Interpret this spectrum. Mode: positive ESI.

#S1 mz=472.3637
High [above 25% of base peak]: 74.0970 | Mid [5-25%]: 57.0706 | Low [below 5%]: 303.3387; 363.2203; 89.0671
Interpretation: Formula candidates: C26H50NO6+ 0.50. Small ions: 74.0970 C4H12N+. It comes off at 8.1 min.

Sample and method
Source given for the study: environmental samples
MS platform: Q Exactive HF
Preparation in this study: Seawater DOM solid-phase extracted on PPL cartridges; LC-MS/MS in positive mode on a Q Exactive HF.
This injection: material: seawater dissolved organic matter; setting: incubation experiment E3; extract: PPL solid-phase extraction; method: LC-MS/MS positive mode, Q Exactive HF
Data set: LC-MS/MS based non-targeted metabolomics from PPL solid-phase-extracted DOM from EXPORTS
Tags: DOM, LC-MS/MS
